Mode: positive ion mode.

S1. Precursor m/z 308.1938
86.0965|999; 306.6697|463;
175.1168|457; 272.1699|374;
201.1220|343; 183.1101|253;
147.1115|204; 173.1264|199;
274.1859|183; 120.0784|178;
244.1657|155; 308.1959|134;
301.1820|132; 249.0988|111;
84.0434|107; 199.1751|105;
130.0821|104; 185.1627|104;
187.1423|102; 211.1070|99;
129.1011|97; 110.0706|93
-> Ion C16H26N3O3+, likely [M+H]+ of C16H25N3O3; structure open. This scan alone may not settle the call. Estimated probability 0.70. RT 2.0 min.
Peak assignments: 308.1959 = precursor | 244.1657 = C11H22N3O3+ (C5H4 lost) | 211.1070 = C10H15N2O3+ (C6H11N lost) | 201.1220 = C9H17N2O3+ | 187.1423 = C9H19N2O2+ | 185.1627 = C10H21N2O+ | 173.1264 = C8H17N2O2+ | 147.1115 = C6H15N2O2+ | 129.1011 = C6H13N2O+ | 110.0706 = C5H8N3+ | 86.0965 = C5H12N+ | 84.0434 = C4H6NO+

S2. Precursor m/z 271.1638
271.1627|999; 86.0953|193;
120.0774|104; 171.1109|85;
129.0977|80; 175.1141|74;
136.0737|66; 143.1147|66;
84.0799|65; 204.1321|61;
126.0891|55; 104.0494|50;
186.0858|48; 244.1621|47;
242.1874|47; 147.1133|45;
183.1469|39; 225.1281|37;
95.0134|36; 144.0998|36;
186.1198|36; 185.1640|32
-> Best ion formula, uncertain: C13H23N2O4+. This ion alone may not settle the call. Estimated probability 0.70. RT 2.1 min.
Peak assignments: 271.1627 = precursor | 185.1640 = C10H21N2O+ (C3H2O3 lost) | 171.1109 = C8H15N2O2+ | 147.1133 = C6H15N2O2+ | 104.0494 = C7H6N+ | 95.0134 = C5H3O2+ | 86.0953 = C5H12N+ | 84.0799 = C5H10N+

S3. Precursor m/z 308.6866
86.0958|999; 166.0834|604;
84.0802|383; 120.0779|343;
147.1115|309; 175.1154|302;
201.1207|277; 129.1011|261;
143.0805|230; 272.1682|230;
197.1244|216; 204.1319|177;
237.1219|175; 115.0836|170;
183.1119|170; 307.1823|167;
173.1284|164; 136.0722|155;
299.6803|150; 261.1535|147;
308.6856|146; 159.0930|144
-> Low-mass fragments fit 86.0958 C5H12N+, 84.0802 C5H10N+. Often a marker: 86.0958 (leucine or isoleucine immonium), 84.0802 (lysine or pipecolate immonium); isomers are possible. RT 2.1 min.

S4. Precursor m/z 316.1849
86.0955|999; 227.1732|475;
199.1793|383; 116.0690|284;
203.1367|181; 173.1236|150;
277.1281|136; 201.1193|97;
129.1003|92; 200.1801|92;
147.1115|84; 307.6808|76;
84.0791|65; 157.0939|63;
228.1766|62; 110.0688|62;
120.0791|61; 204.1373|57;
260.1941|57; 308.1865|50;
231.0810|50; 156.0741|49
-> Ion C14H26N3O5+, likely [M+H]+ of C14H25N3O5; structure open. This scan alone may not settle the call. Estimated probability 0.78. RT 2.1 min.
Peak assignments: 260.1941 = C12H26N3O3+ (C2O2 lost) | 227.1732 = C12H23N2O2+ (C2H3NO3 lost) | 203.1367 = C9H19N2O3+ | 199.1793 = C11H23N2O+ | 147.1115 = C6H15N2O2+ | 120.0791 = C8H10N+ | 116.0690 = C5H10NO2+ | 86.0955 = C5H12N+ | 84.0791 = C5H10N+

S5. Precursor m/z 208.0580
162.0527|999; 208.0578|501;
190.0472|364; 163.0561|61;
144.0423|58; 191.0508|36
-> Best ion formula, uncertain: C10H10NO4+. This scan alone may not settle the call. RT 2.1 min.

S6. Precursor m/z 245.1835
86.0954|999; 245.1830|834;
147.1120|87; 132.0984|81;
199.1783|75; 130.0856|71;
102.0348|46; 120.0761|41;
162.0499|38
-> [M+H]+ of C12H24N2O3; a weak lead is Leucylleucine, CC(C)CC(N)C(=O)NC(CC(C)C)C(=O)O or something close to it. Estimated probability 0.63. RT 2.1 min.
Peak assignments: 245.1830 = precursor | 199.1783 = C11H23N2O+ (CH2O2 lost) | 147.1120 = C6H15N2O2+ (C6H10O lost) | 130.0856 = C6H12NO2+ | 102.0348 = C7H4N+ | 86.0954 = C5H12N+
Ranked candidates for C12H24N2O3 [M+H]+: Leucylleucine, CC(C)CC(N)C(=O)NC(CC(C)C)C(=O)O 11% | Isoleucylisoleucine, CCC(C)C(N)C(=O)NC(C(=O)O)C(C)CC 6% | H-Leu-Ile-OH, CCC(C)C(NC(=O)C(N)CC(C)C)C(=O)O 6% | H-Ile-Leu-OH, CCC(C)C(N)C(=O)NC(CC(C)C)C(=O)O 3% | none of these 74%

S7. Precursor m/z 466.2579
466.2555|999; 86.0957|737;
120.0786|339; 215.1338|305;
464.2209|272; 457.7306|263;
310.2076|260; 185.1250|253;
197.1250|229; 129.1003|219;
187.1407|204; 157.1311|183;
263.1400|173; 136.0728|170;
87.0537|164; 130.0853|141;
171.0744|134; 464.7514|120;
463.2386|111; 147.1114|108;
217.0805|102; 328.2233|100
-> Low-mass fragments fit 147.1114 C6H15N2O2+, 87.0537 C3H7N2O+, 86.0957 C5H12N+. Often a marker: 86.0957 (leucine or isoleucine immonium); isomers are possible. RT 2.3 min.

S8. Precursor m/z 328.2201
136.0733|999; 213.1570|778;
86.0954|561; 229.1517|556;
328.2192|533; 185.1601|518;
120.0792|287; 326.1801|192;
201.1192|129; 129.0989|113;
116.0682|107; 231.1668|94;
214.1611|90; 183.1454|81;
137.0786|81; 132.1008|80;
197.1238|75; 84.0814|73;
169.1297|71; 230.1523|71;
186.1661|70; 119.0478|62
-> Best ion formula, uncertain: C16H30N3O4+. This scan alone may not settle the call. RT 2.3 min.

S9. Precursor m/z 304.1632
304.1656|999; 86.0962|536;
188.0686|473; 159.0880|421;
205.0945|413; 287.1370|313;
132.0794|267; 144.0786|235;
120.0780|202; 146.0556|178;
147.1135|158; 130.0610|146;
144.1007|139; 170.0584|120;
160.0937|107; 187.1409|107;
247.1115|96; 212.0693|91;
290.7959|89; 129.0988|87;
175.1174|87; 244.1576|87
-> Likely Val-trp, CC(C)C(N)C(=O)NC(Cc1c[nH]c2ccccc12)C(=O)O or a close isomer (C16H21N3O3, [M+H]+). Estimated probability 0.74. RT 2.3 min.
Peak assignments: 304.1656 = precursor | 287.1370 = C16H19N2O3+ (NH3 lost) | 212.0693 = C13H10NO2+ (C3H12N2O lost) | 188.0686 = C11H10NO2+ | 170.0584 = C11H8NO+ | 147.1135 = C6H15N2O2+ | 146.0556 = C4H8N3O3+ | 144.1007 = C7H14NO2+ | 132.0794 = C9H10N+ | 130.0610 = C4H8N3O2+ | 86.0962 = C5H12N+
Ranked candidates for C16H21N3O3 [M+H]+: tryptophylvaline, CC(C)C(NC(=O)C(N)Cc1c[nH]c2ccccc12)C(=O)O 11% | Val-trp, CC(C)C(N)C(=O)NC(Cc1c[nH]c2ccccc12)C(=O)O 10% | none of these 79%

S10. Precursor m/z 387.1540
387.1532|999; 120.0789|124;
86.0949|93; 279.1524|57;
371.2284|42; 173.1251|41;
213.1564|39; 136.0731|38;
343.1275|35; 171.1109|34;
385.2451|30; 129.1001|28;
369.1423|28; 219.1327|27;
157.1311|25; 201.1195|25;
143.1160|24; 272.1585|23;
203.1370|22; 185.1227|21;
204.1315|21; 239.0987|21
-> Neutral losses: H2O to 369.1423. Low-mass fragments fit 86.0949 C5H12N+. Often a marker: 86.0949 (leucine or isoleucine immonium); isomers are possible. RT 2.4 min.

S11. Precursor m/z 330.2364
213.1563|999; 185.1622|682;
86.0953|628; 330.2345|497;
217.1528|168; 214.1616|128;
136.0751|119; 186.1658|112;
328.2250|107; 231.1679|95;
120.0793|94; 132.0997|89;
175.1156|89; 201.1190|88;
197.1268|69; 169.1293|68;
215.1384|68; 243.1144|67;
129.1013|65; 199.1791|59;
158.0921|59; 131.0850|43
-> Best ion formula, uncertain: C16H32N3O4+. This scan alone may not settle the call. RT 2.4 min.

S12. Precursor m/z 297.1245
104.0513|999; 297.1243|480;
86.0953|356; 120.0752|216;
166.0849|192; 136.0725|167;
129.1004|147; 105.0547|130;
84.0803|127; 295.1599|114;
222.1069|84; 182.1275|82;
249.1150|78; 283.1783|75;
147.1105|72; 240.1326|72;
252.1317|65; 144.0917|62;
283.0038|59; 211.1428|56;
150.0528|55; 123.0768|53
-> Ion C14H21N2O3S+, likely [M+H]+ of C14H20N2O3S; structure open. This scan alone may not settle the call. Estimated probability 0.71. RT 2.4 min.
Peak assignments: 297.1243 = precursor | 211.1428 = C11H19N2O2+ (C3H2OS lost) | 166.0849 = C9H12NO2+ | 129.1004 = C6H13N2O+ | 123.0768 = C3H11N2O3+ | 104.0513 = C4H10NS+ | 86.0953 = C5H12N+ | 84.0803 = C5H10N+

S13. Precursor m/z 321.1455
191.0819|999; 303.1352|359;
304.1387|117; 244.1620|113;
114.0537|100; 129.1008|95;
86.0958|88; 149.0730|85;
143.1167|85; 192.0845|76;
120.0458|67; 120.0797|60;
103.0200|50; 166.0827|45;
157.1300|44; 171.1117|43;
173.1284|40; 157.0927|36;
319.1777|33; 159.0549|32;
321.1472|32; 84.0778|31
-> Neutral losses: H2O to 303.1352. Low-mass fragments fit 86.0958 C5H12N+. Formula candidates: C16H21N2O5+ 0.45; C13H25N2O5S+ 0.14. RT 2.4 min.

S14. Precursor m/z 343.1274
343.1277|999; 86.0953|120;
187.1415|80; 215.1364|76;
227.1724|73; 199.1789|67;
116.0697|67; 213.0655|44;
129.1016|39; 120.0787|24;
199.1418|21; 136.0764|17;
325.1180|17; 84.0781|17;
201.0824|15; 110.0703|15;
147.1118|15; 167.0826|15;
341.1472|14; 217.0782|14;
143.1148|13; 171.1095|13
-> Neutral losses: H2O to 325.1180. Low-mass fragments fit 116.0697 C5H10NO2+, 86.0953 C5H12N+. Often a marker: 86.0953 (leucine or isoleucine immonium); isomers are possible. RT 2.4 min.

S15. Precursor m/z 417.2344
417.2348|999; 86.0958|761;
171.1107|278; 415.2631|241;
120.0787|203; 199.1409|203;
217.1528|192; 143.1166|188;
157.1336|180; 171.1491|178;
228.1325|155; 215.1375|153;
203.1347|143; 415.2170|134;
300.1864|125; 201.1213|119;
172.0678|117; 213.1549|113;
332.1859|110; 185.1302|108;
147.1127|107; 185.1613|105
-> Ion C18H33N4O7+, likely [M+H]+ of C18H32N4O7; structure open. This scan alone may not settle the call. Estimated probability 0.74. RT 2.5 min.
Peak assignments: 417.2348 = precursor | 228.1325 = C10H18N3O3+ | 217.1528 = C10H21N2O3+ | 215.1375 = C10H19N2O3+ | 201.1213 = C9H17N2O3+ | 185.1302 = C9H17N2O2+ | 171.1491 = C9H19N2O+ | 157.1336 = C8H17N2O+ | 147.1127 = C6H15N2O2+ | 143.1166 = C7H15N2O+ | 86.0958 = C5H12N+

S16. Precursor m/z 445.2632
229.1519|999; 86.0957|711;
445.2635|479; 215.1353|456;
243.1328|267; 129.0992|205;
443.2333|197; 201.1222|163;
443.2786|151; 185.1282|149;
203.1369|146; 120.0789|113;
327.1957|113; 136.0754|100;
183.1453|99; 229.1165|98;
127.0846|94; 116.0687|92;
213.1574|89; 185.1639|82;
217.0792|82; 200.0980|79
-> Ion C20H37N4O7+, likely [M+H]+ of C20H36N4O7; structure open. This scan alone may not settle the call. Estimated probability 0.76. RT 2.5 min.
Peak assignments: 445.2635 = precursor | 243.1328 = C11H19N2O4+ | 229.1519 = C11H21N2O3+ | 229.1165 = C10H17N2O4+ | 213.1574 = C11H21N2O2+ | 203.1369 = C9H19N2O3+ | 201.1222 = C9H17N2O3+ | 185.1639 = C10H21N2O+ | 185.1282 = C9H17N2O2+ | 136.0754 = C8H10NO+ | 86.0957 = C5H12N+

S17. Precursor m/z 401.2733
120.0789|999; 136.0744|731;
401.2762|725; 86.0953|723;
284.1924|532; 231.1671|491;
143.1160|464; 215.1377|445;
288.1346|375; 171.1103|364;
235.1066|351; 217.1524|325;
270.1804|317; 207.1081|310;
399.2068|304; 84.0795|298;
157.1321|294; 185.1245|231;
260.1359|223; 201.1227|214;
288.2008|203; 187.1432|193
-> Best ion formula, uncertain: C19H37N4O5+. The call may need more than this one scan. Estimated probability 0.79. RT 2.6 min.
Peak assignments: 401.2762 = precursor | 270.1804 = C13H24N3O3+ | 217.1524 = C10H21N2O3+ | 215.1377 = C10H19N2O3+ | 207.1081 = C6H15N4O4+ | 201.1227 = C9H17N2O3+ | 187.1432 = C9H19N2O2+ | 157.1321 = C8H17N2O+ | 143.1160 = C7H15N2O+ | 136.0744 = C8H10NO+ | 120.0789 = C8H10N+ | 86.0953 = C5H12N+ | 84.0795 = C5H10N+

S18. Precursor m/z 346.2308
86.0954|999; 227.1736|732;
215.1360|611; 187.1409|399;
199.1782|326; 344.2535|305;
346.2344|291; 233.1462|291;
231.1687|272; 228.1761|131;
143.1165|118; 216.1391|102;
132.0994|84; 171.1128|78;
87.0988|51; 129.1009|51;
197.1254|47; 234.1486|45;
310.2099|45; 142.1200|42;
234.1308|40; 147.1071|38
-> [M+H]+ of C16H31N3O5; a weak lead is Ile-Thr-Leu, CCC(C)C(N)C(=O)NC(C(=O)NC(CC(C)C)C(=O)O)C(C)O or something close to it. Estimated probability 0.50. RT 2.6 min.
Peak assignments: 346.2344 = precursor | 310.2099 = C16H28N3O3+ (2 H2O lost) | 231.1687 = C11H23N2O3+ | 227.1736 = C12H23N2O2+ | 199.1782 = C11H23N2O+ | 171.1128 = C8H15N2O2+ | 143.1165 = C7H15N2O+ | 129.1009 = C6H13N2O+ | 86.0954 = C5H12N+

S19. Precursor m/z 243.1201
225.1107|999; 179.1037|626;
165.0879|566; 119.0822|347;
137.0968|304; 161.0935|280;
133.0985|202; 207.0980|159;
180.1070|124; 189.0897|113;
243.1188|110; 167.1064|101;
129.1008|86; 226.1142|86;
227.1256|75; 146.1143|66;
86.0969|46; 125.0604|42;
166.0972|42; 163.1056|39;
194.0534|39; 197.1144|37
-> Best ion formula, uncertain: C12H19O5+. This ion alone may not settle the call. Some main peaks are unassigned, so the spectrum may be mixed. RT 2.7 min.

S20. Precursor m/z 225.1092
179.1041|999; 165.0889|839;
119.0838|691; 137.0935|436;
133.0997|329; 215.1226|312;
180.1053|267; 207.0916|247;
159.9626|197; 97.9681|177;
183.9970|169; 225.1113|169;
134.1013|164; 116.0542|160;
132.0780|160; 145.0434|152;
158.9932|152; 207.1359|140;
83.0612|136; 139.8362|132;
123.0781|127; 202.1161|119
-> Neutral losses: CH2O2 to 179.1041, C2H4O2 to 165.0889. RT 2.7 min.

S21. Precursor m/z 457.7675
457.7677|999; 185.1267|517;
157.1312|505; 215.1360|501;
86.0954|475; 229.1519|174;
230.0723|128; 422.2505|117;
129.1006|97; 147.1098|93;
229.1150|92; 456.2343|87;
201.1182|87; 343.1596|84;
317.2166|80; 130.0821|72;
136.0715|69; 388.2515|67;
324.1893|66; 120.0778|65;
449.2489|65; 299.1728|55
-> Low-mass fragments fit 86.0954 C5H12N+. Often a marker: 86.0954 (leucine or isoleucine immonium); isomers are possible. RT 2.7 min.

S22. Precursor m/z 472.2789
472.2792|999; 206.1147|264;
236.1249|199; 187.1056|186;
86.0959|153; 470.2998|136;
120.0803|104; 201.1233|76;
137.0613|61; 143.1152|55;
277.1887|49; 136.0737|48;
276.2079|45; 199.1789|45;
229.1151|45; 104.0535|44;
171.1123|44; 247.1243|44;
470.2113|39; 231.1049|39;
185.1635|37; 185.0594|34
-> Low-mass fragments fit 86.0959 C5H12N+. Often a marker: 86.0959 (leucine or isoleucine immonium); isomers are possible. RT 2.7 min.

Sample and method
Organism or sample type: Mus musculus
Instrument: maXis
Preparation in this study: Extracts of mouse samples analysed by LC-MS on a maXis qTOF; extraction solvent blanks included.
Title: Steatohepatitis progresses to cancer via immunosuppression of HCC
